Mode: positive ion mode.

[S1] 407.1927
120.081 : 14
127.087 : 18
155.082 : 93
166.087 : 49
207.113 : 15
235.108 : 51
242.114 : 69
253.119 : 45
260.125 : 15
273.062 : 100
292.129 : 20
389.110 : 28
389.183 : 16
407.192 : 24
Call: Ion C19H27N4O6+, likely [M+H]+ of C19H26N4O6; structure open. Likely class: Polypeptides. Estimated probability 1.00. Elutes at 1.5 min.
Structure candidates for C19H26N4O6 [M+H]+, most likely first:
  O=C(CNC(=O)C1CCCN1)NC(CO)C(=O)NC(Cc1ccccc1)C(=O)O (in silico): 16%
  none of these: 84%
Peak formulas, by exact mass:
  120.081: C8H10N+
  127.087: C6H11N2O+
  155.082: C7H11N2O2+
  166.087: C9H12NO2+
  207.113: C11H15N2O2+
  235.108: C12H15N2O3+
  242.114: C10H16N3O4+
  253.119: C12H17N2O4+
  260.125: C10H18N3O5+
  292.129: C14H18N3O4+
  389.183: C19H25N4O5+ (loss of H2O)
  407.192: C19H27N4O6+ (precursor)

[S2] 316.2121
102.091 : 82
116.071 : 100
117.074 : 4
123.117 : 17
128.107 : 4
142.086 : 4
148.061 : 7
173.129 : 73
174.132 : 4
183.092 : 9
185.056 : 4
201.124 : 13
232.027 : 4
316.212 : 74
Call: Ion formula probably C16H30NO5+. This spectrum alone may not be enough to confirm it. Estimated probability 0.78. Elutes at 1.8 min.
Peak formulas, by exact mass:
  102.091: C5H12NO+
  116.071: C5H10NO2+
  123.117: C9H15+
  142.086: C7H12NO2+
  148.061: C5H10NO4+
  316.212: C16H30NO5+ (precursor)

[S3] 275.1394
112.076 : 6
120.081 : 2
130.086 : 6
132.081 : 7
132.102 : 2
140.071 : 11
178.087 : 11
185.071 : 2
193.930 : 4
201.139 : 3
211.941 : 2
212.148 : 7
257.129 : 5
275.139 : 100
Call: Ion C15H19N2O3+, likely [M+H]+ of C15H18N2O3; structure open. Estimated probability 0.83. Elutes at 2.3 min.
Structure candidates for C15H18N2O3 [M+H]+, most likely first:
  O=C(O)C1CCCN1C(=O)C1Cc2ccccc2CN1: 10%
  none of these: 90%
Peak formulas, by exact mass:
  112.076: C6H10NO+
  120.081: C8H10N+
  130.086: C6H12NO2+
  132.081: C9H10N+
  132.102: C6H14NO2+
  140.071: C7H10NO2+
  178.087: C10H12NO2+ (loss of C5H7NO)
  185.071: C11H9N2O+ (loss of C4H10O2)
  201.139: C13H17N2+ (loss of C2H2O3)
  257.129: C15H17N2O2+ (loss of H2O)
  275.139: C15H19N2O3+ (precursor)

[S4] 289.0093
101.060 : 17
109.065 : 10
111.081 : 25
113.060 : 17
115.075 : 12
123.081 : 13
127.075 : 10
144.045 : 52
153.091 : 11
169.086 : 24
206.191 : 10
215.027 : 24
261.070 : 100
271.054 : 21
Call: Low-mass fragments fit 113.060 C6H9O2+, 109.065 C7H9O+. Elutes at 4.0 min.

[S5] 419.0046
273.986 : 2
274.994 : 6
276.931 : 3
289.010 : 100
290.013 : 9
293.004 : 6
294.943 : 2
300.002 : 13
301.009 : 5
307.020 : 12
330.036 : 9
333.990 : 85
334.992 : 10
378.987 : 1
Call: Likely iron adduct ion: FeC17H15O9+. Estimated probability 0.53. Elutes at 5.3 min.

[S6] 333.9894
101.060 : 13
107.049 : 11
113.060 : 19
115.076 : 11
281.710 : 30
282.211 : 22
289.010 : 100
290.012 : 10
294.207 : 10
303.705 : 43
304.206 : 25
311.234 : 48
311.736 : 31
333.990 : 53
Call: Low-mass fragments fit 115.076 C6H11O2+, 113.060 C6H9O2+, 107.049 C7H7O+, 101.060 C5H9O2+. Elutes at 5.3 min.

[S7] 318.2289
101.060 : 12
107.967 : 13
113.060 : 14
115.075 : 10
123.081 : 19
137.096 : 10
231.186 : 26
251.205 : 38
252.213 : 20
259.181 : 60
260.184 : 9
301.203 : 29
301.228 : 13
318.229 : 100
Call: Ion formula probably C16H32NO5+. This scan alone may not settle the call. Elutes at 5.6 min.

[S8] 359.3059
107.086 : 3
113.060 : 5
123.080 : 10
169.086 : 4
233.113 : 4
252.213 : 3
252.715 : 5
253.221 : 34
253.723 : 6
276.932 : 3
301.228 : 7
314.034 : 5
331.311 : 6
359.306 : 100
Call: Mass differences fit CO to 331.311. Low-mass fragments fit 123.080 C8H11O+, 113.060 C6H9O2+, 107.086 C8H11+. Elutes at 6.1 min.

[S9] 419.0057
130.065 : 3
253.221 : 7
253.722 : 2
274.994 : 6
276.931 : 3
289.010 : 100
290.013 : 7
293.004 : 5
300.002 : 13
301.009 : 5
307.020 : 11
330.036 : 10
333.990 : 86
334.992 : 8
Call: Likely iron adduct ion: FeC17H15O9+. Estimated probability 0.53. Elutes at 6.1 min.

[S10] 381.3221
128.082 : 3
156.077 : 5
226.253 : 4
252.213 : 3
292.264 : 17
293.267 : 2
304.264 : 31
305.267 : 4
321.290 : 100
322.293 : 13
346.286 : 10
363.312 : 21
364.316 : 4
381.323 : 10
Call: Ion formula probably C21H41N4O2+. Estimated probability 0.87. Elutes at 6.3 min.
Peak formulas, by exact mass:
  156.077: C6H10N3O2+
  226.253: C15H32N+
  292.264: C19H34NO+ (loss of C2H7N3O)
  304.264: C20H34NO+ (loss of CH7N3O)
  321.290: C20H37N2O+ (loss of CH4N2O)
  346.286: C21H36N3O+ (loss of H2O + NH3)
  363.312: C21H39N4O+ (loss of H2O)
  381.323: C21H41N4O2+ (precursor)

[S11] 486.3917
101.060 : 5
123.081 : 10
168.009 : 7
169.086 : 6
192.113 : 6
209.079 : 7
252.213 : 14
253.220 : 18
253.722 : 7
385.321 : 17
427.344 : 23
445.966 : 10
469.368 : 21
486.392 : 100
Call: Low-mass fragments fit 123.081 C8H11O+, 101.060 C5H9O2+. Elutes at 6.3 min.

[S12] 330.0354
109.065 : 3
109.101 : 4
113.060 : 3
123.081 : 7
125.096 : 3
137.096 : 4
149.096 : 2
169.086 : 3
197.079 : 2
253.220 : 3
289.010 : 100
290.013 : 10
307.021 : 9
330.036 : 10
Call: Ranked ion formulas (unconfirmed): C10H14NNaO8P+, score 0.66; C17H13ClNO2S+, score 0.19. Top candidate: [M+Na]+ of C10H14NO8P. Assuming C10H14NNaO8P+: fragments: 289.010 C8H11NaO8P+, 123.081 C8H11O+. Elutes at 6.3 min.

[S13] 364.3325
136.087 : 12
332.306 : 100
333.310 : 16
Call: Ion formula probably C22H42N3O+. Estimated probability 0.64. Elutes at 7.5 min.
Peak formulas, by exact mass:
  136.087: C7H10N3+
  332.306: C21H38N3+ (loss of CH4O)

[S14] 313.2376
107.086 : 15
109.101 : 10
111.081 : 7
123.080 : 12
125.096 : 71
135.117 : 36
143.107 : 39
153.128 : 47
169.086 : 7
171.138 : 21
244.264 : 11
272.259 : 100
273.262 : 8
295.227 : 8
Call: Composition C18H33O4+; not identified further. Estimated probability 0.99. Elutes at 7.5 min.
Peak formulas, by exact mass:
  107.086: C8H11+
  109.101: C8H13+
  111.081: C7H11O+
  123.080: C8H11O+
  125.096: C8H13O+
  135.117: C10H15+
  143.107: C8H15O2+
  153.128: C10H17O+
  169.086: C9H13O3+
  171.138: C10H19O2+
  295.227: C18H31O3+ (loss of H2O)

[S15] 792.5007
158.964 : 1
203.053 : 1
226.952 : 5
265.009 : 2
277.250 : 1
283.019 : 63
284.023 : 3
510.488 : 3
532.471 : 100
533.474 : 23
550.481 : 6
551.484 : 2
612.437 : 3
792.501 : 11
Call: Probably PI-Cer 32:0;O3, C38H76NO12P, as [M+Na]+. Estimated probability 0.85. Elutes at 10.8 min.
Peak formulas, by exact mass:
  283.019: C6H13NaO9P+
  532.471: C32H63NNaO3+
  550.481: C32H65NNaO4+
  792.501: C38H76NNaO12P+ (precursor)

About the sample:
Species: Pseudomonas sp. GV058
Mass spectrometer: Q Exactive
Method: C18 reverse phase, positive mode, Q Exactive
Strain: Pseudomonas sp. GV058
Extract: methanol-water (1:1)
Material: culture supernatant
Medium: R2A
Title: Populus trees 153 microbial isolates
Keywords: Populus tree, Plant-microbiome
